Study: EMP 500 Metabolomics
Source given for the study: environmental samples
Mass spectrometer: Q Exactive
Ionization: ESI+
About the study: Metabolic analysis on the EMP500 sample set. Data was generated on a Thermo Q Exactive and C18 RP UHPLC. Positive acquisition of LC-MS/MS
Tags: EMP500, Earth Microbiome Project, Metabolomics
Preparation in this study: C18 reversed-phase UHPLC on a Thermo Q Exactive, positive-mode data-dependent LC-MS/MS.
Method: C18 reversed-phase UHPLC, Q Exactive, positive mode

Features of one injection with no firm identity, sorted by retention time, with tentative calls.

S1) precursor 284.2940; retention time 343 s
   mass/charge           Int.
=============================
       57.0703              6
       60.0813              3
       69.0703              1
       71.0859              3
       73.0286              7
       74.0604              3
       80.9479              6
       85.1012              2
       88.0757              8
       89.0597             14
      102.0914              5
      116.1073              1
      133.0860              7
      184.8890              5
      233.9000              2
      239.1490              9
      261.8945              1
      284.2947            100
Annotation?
Ion formula probably C18H38NO+.

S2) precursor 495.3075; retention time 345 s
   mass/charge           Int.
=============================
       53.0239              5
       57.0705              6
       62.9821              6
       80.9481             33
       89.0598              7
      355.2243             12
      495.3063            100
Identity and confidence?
Ion formula probably C29H44NaO5+. This ion alone may not settle the call.

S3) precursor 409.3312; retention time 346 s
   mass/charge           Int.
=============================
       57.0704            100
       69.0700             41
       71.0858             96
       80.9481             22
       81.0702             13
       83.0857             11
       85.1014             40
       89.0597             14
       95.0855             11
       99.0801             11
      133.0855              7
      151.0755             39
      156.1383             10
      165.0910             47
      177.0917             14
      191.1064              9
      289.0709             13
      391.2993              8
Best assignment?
Ion formula probably C25H45O4+.

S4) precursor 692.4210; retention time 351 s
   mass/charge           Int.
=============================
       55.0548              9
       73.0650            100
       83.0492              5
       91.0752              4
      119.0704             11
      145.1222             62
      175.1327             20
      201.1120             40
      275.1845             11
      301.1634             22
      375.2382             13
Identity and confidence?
By mass alone: 119.0704 C5H11O3+, 73.0650 C4H9O+, 55.0548 C4H7+. Tentative formulas, best first: C34H62NO13+ (92% of fragment height). The first would be C34H58O13 as [M+NH4]+. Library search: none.

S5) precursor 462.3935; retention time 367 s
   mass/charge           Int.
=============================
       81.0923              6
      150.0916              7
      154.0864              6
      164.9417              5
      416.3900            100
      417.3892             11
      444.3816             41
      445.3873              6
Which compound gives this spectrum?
Losses from the precursor: CH2O2 to 416.3900. [M+H]+ of C29H51NO3; a weak lead is CCCCCCCCCCCCCCCCCCCCNC(Cc1ccc(O)cc1)C(=O)O or something close to it.
Chance of each structure for C29H51NO3 [M+H]+: CCCCCCCCCCCCCCCCCCCCNC(Cc1ccc(O)cc1)C(=O)O (0.59) | something else (0.41)

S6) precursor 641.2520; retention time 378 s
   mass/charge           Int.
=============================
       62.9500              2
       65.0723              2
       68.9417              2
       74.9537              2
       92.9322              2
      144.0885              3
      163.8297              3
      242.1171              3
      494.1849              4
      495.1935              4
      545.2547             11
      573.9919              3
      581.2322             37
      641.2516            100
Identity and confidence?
Losses from the precursor: C2H4O2 to 581.2322, C6H10O4 to 495.1935. Formula: undetermined. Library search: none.

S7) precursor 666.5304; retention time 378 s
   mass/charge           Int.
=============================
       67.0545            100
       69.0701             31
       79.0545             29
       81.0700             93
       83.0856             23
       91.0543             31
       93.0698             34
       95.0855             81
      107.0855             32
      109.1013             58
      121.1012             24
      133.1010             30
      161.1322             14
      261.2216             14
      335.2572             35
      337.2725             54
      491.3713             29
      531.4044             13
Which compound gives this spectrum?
By mass alone: 109.1013 C8H13+, 107.0855 C8H11+, 95.0855 C7H11+, 93.0698 C7H9+, 91.0543 C7H7+, 81.0700 C6H9+, 69.0701 C5H9+, 67.0545 C5H7+. Often a marker: 91.0543 (benzyl or tropylium); isomers are possible. Tentative formulas, best first: C39H72NO7+ (97% of fragment height). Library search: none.

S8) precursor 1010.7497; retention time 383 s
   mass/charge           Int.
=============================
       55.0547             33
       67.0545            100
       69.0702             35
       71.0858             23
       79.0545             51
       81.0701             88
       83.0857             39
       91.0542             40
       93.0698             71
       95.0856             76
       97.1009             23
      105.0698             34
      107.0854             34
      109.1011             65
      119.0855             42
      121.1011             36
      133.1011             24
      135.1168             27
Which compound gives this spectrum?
Ion formula probably C57H104NO13+. This ion alone may not settle the call.

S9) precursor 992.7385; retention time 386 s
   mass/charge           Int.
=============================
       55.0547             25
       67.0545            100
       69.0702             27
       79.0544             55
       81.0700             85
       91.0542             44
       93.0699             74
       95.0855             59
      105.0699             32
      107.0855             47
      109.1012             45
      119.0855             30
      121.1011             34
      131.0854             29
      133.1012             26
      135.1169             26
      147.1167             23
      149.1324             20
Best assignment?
Ion formula probably C57H102NO12+.

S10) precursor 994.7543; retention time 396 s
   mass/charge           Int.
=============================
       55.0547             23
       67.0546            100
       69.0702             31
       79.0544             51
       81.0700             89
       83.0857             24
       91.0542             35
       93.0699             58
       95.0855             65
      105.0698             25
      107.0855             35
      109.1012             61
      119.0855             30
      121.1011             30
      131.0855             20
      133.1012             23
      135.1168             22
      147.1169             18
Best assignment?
By mass alone: 109.1012 C8H13+, 107.0855 C8H11+, 95.0855 C7H11+, 93.0699 C7H9+, 91.0542 C7H7+, 81.0700 C6H9+, 79.0544 C6H7+, 67.0546 C5H7+. Often a marker: 91.0542 (benzyl or tropylium); isomers are possible. Formula: undetermined. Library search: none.

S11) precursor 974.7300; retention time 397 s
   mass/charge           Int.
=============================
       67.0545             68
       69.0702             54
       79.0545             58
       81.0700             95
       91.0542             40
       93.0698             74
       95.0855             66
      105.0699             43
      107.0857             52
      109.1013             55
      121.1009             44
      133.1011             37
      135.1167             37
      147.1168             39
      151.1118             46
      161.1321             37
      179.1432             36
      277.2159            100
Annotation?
Ion formula probably C57H100NO11+. This ion alone may not settle the call.

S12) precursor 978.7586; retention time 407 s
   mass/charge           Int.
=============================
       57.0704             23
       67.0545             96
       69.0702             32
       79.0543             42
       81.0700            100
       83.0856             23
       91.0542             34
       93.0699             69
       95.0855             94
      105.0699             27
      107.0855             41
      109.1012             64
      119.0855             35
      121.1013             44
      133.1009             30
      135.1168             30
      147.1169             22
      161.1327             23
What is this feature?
Ion formula probably C57H104NO11+.

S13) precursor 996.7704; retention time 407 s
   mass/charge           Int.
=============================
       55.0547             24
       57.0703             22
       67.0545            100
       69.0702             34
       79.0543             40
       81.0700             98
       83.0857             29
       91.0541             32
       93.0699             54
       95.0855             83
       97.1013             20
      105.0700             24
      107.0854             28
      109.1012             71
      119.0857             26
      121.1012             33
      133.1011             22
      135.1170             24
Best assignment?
By mass alone: 121.1012 C9H13+, 109.1012 C8H13+, 95.0855 C7H11+, 93.0699 C7H9+, 81.0700 C6H9+, 79.0543 C6H7+, 69.0702 C5H9+, 67.0545 C5H7+. Formula: undetermined. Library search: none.

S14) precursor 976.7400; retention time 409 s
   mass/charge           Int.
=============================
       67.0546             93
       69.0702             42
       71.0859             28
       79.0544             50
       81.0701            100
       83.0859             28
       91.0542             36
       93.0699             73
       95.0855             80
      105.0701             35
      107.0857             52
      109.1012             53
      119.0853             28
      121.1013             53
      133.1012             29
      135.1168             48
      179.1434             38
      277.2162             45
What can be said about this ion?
By mass alone: 121.1013 C9H13+, 109.1012 C8H13+, 107.0857 C8H11+, 95.0855 C7H11+, 93.0699 C7H9+, 81.0701 C6H9+, 79.0544 C6H7+, 67.0546 C5H7+. Formula: undetermined. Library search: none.

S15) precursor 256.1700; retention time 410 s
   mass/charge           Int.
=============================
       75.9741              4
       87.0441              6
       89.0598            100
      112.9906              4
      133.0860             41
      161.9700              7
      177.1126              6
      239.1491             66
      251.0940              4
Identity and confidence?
Formula: undetermined. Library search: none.

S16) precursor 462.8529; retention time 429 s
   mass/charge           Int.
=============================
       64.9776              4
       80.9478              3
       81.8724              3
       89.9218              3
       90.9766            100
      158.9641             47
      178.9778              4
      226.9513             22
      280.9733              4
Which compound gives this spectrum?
Likely salt cluster ion: C4H8O10Cl2Na6K+.

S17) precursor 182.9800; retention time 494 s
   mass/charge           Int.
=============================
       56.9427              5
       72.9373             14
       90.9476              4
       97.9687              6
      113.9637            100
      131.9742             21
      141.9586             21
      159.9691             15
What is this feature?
Reads as inorganic or metal-containing ion.

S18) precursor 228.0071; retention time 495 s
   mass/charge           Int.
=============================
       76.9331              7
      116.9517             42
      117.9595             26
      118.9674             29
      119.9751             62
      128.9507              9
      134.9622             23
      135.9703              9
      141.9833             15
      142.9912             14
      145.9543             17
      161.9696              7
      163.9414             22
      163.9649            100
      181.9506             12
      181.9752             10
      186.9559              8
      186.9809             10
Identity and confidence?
Reads as inorganic or metal-containing ion.

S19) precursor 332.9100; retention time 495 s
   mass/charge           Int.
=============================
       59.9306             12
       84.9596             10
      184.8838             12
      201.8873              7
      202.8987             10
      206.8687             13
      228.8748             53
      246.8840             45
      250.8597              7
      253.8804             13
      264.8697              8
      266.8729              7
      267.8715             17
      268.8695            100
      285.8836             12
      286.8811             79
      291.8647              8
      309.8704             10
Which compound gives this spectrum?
Reads as inorganic or metal-containing ion.

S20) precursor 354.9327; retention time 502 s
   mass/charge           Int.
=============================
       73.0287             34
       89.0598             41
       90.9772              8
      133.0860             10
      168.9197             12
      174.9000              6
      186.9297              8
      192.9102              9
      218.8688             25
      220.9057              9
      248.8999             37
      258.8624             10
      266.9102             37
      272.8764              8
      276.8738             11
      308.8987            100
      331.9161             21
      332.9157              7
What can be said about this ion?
Reads as inorganic or metal-containing ion.

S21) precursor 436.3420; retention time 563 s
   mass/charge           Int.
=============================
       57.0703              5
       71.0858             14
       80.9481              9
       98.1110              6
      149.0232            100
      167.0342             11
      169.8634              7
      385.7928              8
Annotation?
Ion C26H46NO4+, likely [M+NH4]+ of C26H42O4; structure open. Class: Benzene and substituted derivatives.
Chance of each structure for C26H42O4 [M+NH4]+: Dinonyl phthalate, CCCCCCCCCOC(=O)c1ccccc1C(=O)OCCCCCCCCC (0.11) | Octyl decyl phthalate, CCCCCCCCCCOC(=O)c1ccccc1C(=O)OCCCCCCCC (0.05) | 1-O-heptyl 2-O-undecyl benzene-1,2-dicarboxylate, CCCCCCCCCCCOC(=O)c1ccccc1C(=O)OCCCCCCC (0.04) | bis(2-ethylheptyl) benzene-1,2-dicarboxylate, CCCCCC(CC)COC(=O)c1ccccc1C(=O)OCC(CC)CCCCC (0.03) | something else (0.77)
